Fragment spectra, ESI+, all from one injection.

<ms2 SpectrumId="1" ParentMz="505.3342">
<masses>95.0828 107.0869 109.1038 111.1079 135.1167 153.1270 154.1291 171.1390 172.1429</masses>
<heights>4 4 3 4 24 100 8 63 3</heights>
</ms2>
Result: Likely Rha-C10-C10, CCCCCCCC(CC(=O)O)OC(=O)CC(CCCCCCC)OC1OC(C)C(O)C(O)C1O or a close isomer (C26H48O9, [M+H]+). Estimated probability 0.79. Retention time: 318 s.
Assigned peaks: m/z 107.0869 C8H11+; m/z 135.1167 C10H15+; m/z 153.1270 C10H17O+; m/z 171.1390 C10H19O2+
Structure candidates for C26H48O9 [M+H]+, most likely first: Rha-C10-C10, CCCCCCCC(CC(=O)O)OC(=O)CC(CCCCCCC)OC1OC(C)C(O)C(O)C1O 79%; none of these 21%

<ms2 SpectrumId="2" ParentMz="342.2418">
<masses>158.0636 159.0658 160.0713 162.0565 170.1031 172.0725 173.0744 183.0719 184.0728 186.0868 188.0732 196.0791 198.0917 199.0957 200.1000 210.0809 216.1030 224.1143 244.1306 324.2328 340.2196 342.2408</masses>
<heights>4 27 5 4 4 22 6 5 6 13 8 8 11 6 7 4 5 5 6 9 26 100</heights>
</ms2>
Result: Tentative composition C22H32NO2+. Retention time: 322 s.

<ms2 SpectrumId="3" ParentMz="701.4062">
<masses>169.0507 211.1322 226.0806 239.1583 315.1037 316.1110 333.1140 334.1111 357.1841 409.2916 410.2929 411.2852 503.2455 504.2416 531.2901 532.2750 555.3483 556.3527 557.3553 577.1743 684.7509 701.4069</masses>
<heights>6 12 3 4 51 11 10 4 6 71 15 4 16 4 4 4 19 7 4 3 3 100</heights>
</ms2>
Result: Tentatively CCCCCCCCCC(CC(=O)O)OC(=O)CC(CCCCCCC)OC1OC(C)C(O)C(O)C1OC1OC(C)C(O)C(O)C1O or a related isomer (C34H62O13, [M+Na]+). Estimated probability 0.52. Retention time: 324 s.
Assigned peaks: m/z 169.0507 C8H9O4+; m/z 555.3483 C28H52NaO9+; m/z 701.4069 C34H62NaO13+ (precursor)
Structure candidates for C34H62O13 [M+Na]+, most likely first: CCCCCCCCCC(CC(=O)O)OC(=O)CC(CCCCCCC)OC1OC(C)C(O)C(O)C1OC1OC(C)C(O)C(O)C1O 38%; none of these 62%

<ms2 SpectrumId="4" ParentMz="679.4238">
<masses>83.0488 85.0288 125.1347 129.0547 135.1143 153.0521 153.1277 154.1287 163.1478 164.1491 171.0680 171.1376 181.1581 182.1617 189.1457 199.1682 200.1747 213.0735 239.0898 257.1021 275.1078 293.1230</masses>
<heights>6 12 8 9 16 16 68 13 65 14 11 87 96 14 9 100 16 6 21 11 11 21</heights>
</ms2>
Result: Tentatively CCCCCCCCCC(CC(=O)OC(CCCCCCC)CC(=O)O)OC1OC(C)C(O)C(O)C1OC1OC(C)C(O)C(O)C1O or a related isomer (C34H62O13, [M+H]+). Estimated probability 0.52. Retention time: 324 s.
Assigned peaks: m/z 83.0488 C5H7O+; m/z 85.0288 C4H5O2+; m/z 129.0547 C6H9O3+; m/z 153.1277 C10H17O+; m/z 163.1478 C12H19+; m/z 171.1376 C10H19O2+; m/z 181.1581 C12H21O+; m/z 199.1682 C12H23O2+; m/z 213.0735 C10H13O5+; m/z 239.0898 C12H15O5+; m/z 257.1021 C12H17O6+; m/z 275.1078 C19H15O2+; m/z 293.1230 C12H21O8+
Structure candidates for C34H62O13 [M+H]+, most likely first: CCCCCCCCCC(CC(=O)OC(CCCCCCC)CC(=O)O)OC1OC(C)C(O)C(O)C1OC1OC(C)C(O)C(O)C1O 18%; CCCCCCCCCC(CC(=O)O)OC(=O)CC(CCCCCCC)OC1OC(C)C(O)C(O)C1OC1OC(C)C(O)C(O)C1O 14%; none of these 68%

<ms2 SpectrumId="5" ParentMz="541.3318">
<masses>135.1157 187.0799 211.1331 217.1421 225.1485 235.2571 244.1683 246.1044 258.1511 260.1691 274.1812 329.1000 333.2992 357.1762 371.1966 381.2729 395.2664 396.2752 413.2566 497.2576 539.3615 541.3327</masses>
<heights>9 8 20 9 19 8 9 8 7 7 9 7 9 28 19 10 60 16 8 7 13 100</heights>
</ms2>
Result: C27H50NaO9+; most likely C27H50O9 as [M+Na]+. No structure assigned. This scan alone may not settle the call. Estimated probability 0.86. Retention time: 330 s.
Assigned peaks: m/z 211.1331 C12H19O3+; m/z 217.1421 C11H21O4+; m/z 333.2992 C19H41O4+; m/z 395.2664 C19H39O8+; m/z 413.2566 C22H37O7+; m/z 541.3327 C27H50NaO9+ (precursor)
Structure candidates for C27H50O9 [M+Na]+, most likely first: CCCCCCCCC(CC(=O)OC(CCCCCCC)CC(=O)O)OC1OC(C)C(O)C(O)C1O 5%; CCCCCCCCC(CC(=O)O)OC(=O)CC(CCCCCCC)OC1OC(C)C(O)C(O)C1O (in silico) 5%; none of these 90%

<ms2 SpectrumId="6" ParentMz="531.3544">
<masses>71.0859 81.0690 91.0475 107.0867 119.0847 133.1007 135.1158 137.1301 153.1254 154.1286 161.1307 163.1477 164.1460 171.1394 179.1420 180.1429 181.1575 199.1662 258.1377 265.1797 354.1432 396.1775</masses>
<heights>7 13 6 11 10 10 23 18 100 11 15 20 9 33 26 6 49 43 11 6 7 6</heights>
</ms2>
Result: Ion formula C28H51O9+; adduct and structure open. Likely class: Fatty Acyls. This scan alone may not settle the call. Estimated probability 0.93. Retention time: 337 s.
Assigned peaks: m/z 71.0859 C5H11+; m/z 81.0690 C6H9+; m/z 107.0867 C8H11+; m/z 119.0847 C9H11+; m/z 133.1007 C10H13+; m/z 135.1158 C10H15+; m/z 161.1307 C12H17+; m/z 163.1477 C12H19+; m/z 171.1394 C10H19O2+; m/z 179.1420 C12H19O+; m/z 181.1575 C12H21O+; m/z 265.1797 C16H25O3+

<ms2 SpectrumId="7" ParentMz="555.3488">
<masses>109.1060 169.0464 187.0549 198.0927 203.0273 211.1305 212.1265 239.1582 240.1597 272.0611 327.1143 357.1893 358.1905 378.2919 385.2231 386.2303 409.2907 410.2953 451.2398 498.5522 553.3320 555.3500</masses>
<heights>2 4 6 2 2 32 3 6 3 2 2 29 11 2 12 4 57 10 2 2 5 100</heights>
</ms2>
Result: Tentatively CCCCCCCCCC(CC(=O)O)OC(=O)CC(CCCCCCC)OC1OC(C)C(O)C(O)C1O or a related isomer (C28H52O9, [M+Na]+). Estimated probability 0.52. Retention time: 343 s.
Assigned peaks: m/z 169.0464 C6H10NaO4+; m/z 409.2907 C22H42NaO5+; m/z 555.3500 C28H52NaO9+ (precursor)
Structure candidates for C28H52O9 [M+Na]+, most likely first: CCCCCCCCCC(CC(=O)O)OC(=O)CC(CCCCCCC)OC1OC(C)C(O)C(O)C1O 40%; CCCCCCCCCC(CC(=O)OC(CCCCCCC)CC(=O)O)OC1OC(C)C(O)C(O)C1O 15%; none of these 45%

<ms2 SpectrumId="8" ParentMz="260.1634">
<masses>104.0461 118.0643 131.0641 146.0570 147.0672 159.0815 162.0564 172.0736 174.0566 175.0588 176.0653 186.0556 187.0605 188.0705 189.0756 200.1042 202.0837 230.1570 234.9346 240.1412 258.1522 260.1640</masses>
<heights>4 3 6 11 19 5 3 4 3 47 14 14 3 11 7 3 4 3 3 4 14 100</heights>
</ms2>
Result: C16H22NO2+; most likely C16H21NO2 as [M+H]+. No structure assigned. Retention time: 345 s.

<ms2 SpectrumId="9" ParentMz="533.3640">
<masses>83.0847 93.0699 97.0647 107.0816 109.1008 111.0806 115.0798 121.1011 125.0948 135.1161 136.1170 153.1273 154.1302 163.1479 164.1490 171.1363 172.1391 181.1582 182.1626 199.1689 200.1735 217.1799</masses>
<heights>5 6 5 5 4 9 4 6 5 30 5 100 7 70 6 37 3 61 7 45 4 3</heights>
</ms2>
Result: Tentatively CCCCCCCCCC(CC(=O)OC(CCCCCCC)CC(=O)O)OC1OC(C)C(O)C(O)C1O or a related isomer (C28H52O9, [M+H]+). Likely class: Fatty Acyls. Estimated probability 0.52. Retention time: 349 s.
Assigned peaks: m/z 83.0847 C6H11+; m/z 93.0699 C7H9+; m/z 97.0647 C6H9O+; m/z 109.1008 C8H13+; m/z 111.0806 C7H11O+; m/z 121.1011 C9H13+; m/z 125.0948 C8H13O+; m/z 135.1161 C10H15+; m/z 153.1273 C10H17O+; m/z 163.1479 C12H19+; m/z 171.1363 C10H19O2+; m/z 181.1582 C12H21O+; m/z 199.1689 C12H23O2+
Structure candidates for C28H52O9 [M+H]+, most likely first: CCCCCCCCCC(CC(=O)OC(CCCCCCC)CC(=O)O)OC1OC(C)C(O)C(O)C1O 26%; CCCCCCCCCC(CC(=O)O)OC(=O)CC(CCCCCCC)OC1OC(C)C(O)C(O)C1O 18%; none of these 56%

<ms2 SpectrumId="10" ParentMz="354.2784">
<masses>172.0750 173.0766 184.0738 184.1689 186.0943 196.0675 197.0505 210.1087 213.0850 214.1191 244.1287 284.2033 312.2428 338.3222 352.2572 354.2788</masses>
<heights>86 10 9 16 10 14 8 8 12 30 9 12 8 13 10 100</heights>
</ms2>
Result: Tentative composition C24H36NO+. Estimated probability 0.51. Retention time: 357 s.
Assigned peaks: m/z 172.0750 C11H10NO+; m/z 184.0738 C12H10NO+; m/z 184.1689 C11H22NO+; m/z 284.2033 C19H26NO+; m/z 354.2788 C24H36NO+ (precursor)
Structure candidates for C24H35NO [M+H]+, most likely first: 2-[(E)-dec-1-enyl]-1-pentylquinolin-4-one, CCCCCCCCC=Cc1cc(=O)c2ccccc2n1CCCCC 13%; 1-methyl-2-tetradec-13-enylquinolin-4-one, C=CCCCCCCCCCCCCc1cc(=O)c2ccccc2n1C 4%; 2-[2-(2-methylbutoxy)phenyl]-4-octylpyridine, CCCCCCCCc1ccnc(-c2ccccc2OCC(C)CC)c1 3%; none of these 80%

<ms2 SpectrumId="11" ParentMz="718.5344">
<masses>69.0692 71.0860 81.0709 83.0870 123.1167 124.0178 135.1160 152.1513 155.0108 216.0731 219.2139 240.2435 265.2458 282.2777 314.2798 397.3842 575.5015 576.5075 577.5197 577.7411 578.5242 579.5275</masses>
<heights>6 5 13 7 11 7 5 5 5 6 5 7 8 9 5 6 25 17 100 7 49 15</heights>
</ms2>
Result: C39H77NO8P+; most likely C39H76NO8P as [M+H]+. No structure assigned. Likely class: Glycerophospholipids. Estimated probability 0.97. Retention time: 361 s.
Assigned peaks: m/z 69.0692 C5H9+; m/z 71.0860 C5H11+; m/z 81.0709 C6H9+; m/z 83.0870 C6H11+; m/z 123.1167 C9H15+; m/z 135.1160 C10H15+; m/z 155.0108 C3H8O5P+; m/z 282.2777 C18H36NO+; m/z 576.5075 C33H71NO4P+; m/z 577.5197 C37H69O4+

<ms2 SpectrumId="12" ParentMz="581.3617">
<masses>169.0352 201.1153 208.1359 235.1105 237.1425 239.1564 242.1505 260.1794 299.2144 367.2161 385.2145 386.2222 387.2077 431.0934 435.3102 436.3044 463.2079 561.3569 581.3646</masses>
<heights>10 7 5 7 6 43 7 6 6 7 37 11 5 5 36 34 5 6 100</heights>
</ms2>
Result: Ion formula C30H54NaO9+; adduct and structure open. This scan alone may not settle the call. Retention time: 366 s.

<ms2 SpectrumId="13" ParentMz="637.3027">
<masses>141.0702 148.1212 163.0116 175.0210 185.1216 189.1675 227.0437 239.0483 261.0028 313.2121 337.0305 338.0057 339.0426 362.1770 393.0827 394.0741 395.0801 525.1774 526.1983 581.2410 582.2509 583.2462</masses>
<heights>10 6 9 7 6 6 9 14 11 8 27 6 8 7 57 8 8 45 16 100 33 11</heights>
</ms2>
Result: Tentative composition C23H46N6NaO13+. Estimated probability 0.89. Retention time: 376 s.
Assigned peaks: m/z 141.0702 C11H9+; m/z 394.0741 C10H17N3NaO12+; m/z 525.1774 C15H30N6NaO13+; m/z 581.2410 C19H38N6NaO13+

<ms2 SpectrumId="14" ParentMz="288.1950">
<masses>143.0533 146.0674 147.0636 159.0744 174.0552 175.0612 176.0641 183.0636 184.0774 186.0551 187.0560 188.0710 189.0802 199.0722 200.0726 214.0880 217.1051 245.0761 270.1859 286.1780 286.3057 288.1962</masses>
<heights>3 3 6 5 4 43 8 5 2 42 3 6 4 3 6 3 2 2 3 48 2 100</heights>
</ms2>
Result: Tentative composition C18H26NO2+. This scan alone may not settle the call. Retention time: 380 s.

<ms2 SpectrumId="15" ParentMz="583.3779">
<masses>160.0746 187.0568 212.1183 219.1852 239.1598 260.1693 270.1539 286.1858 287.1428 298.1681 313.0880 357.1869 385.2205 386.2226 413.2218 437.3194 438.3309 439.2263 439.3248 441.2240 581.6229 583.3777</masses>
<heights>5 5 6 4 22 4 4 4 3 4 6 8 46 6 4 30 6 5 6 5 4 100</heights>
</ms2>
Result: C30H56NaO9+; most likely C30H56O9 as [M+Na]+. No structure assigned. This scan alone may not settle the call. Estimated probability 0.80. Retention time: 382 s.
Assigned peaks: m/z 187.0568 C6H12NaO5+; m/z 239.1598 C12H24NaO3+; m/z 437.3194 C24H46NaO5+; m/z 439.2263 C21H36NaO8+; m/z 583.3777 C30H56NaO9+ (precursor)
Structure candidates for C30H56O9 [M+Na]+, most likely first: CCCCCCCCCC(CC(=O)O)OC(=O)CC(CCCCCCCCC)OC1OC(C)C(O)C(O)C1O 36%; none of these 64%

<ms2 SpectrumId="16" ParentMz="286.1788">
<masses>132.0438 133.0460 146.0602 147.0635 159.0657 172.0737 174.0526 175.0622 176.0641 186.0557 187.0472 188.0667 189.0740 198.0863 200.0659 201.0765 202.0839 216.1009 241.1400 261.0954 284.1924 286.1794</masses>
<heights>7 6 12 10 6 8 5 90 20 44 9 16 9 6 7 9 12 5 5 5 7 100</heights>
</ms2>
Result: Tentative composition C18H24NO2+. Estimated probability 0.57. Retention time: 383 s.
Assigned peaks: m/z 132.0438 C8H6NO+; m/z 146.0602 C9H8NO+; m/z 172.0737 C11H10NO+; m/z 186.0557 C11H8NO2+; m/z 202.0839 C12H12NO2+; m/z 216.1009 C13H14NO2+; m/z 286.1794 C18H24NO2+ (precursor)
Structure candidates for C18H23NO2 [M+H]+, most likely first: 1-hydroxy-2-(non-1-en-1-yl)quinolin-4-one, CCCCCCCC=Cc1cc(=O)c2ccccc2n1O 20%; none of these 80%

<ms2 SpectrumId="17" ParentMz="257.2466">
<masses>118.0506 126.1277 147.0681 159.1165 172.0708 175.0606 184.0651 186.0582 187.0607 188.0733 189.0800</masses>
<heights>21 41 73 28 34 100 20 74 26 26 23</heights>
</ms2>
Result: Tentative composition C16H33O2+. This scan alone may not settle the call. Some main peaks are unassigned, so the spectrum may be mixed. Retention time: 384 s.

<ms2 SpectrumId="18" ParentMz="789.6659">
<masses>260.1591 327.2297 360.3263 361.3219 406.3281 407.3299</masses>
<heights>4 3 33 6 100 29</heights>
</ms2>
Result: Tentative composition C46H90N2NaO6+. Estimated probability 0.51. Retention time: 396 s.
Assigned peaks: m/z 260.1591 C14H23NNaO2+

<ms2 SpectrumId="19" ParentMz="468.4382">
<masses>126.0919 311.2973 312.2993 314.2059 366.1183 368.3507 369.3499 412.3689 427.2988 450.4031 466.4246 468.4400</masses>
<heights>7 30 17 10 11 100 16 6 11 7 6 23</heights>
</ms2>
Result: Likely CCCCCCCCCCCCCCCCCC(=O)OCCN1C(C)(C)CC(O)CC1(C)C or a close isomer (C29H57NO3, [M+H]+). Estimated probability 0.72. Retention time: 421 s.
Assigned peaks: m/z 126.0919 C7H12NO+; m/z 311.2973 C20H39O2+; m/z 368.3507 C23H46NO2+; m/z 369.3499 C27H45+; m/z 468.4400 C29H58NO3+ (precursor)
Structure candidates for C29H57NO3 [M+H]+, most likely first: CCCCCCCCCCCCCCCCCC(=O)OCCN1C(C)(C)CC(O)CC1(C)C 72%; none of these 28%

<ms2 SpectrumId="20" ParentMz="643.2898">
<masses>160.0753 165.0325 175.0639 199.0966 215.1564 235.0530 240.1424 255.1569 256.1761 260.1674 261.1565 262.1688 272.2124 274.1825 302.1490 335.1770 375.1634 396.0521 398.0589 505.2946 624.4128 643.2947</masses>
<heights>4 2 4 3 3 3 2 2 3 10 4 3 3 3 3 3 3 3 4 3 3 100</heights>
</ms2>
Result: Tentative composition C33H50NaO7P2+. This ion alone may not settle the call. Estimated probability 0.68. Retention time: 427 s.
Assigned peaks: m/z 199.0966 C10H15O4+; m/z 261.1565 C11H27NaO3P+; m/z 643.2947 C33H50NaO7P2+ (precursor)

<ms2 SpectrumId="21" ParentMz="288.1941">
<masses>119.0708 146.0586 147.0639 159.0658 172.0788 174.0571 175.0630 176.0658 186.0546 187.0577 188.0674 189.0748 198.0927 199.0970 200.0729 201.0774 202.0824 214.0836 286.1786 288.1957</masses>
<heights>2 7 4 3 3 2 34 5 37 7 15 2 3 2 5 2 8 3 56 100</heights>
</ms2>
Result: Tentative composition C18H26NO2+. This scan alone may not settle the call. Retention time: 431 s.

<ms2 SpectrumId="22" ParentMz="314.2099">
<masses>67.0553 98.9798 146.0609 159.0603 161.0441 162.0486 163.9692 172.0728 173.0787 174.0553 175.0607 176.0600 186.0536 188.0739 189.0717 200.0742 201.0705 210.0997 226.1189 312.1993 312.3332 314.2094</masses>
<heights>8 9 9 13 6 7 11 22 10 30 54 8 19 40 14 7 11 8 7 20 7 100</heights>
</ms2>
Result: Tentative composition C20H28NO2+. Retention time: 434 s.

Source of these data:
Species: Pseudomonas aeruginosa
MS platform: microTOF LC
Study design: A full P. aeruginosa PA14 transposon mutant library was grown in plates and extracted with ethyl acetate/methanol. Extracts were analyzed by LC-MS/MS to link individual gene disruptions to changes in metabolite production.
Extract: ethyl acetate/methanol
Genotype: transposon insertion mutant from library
Strain: PA14
Data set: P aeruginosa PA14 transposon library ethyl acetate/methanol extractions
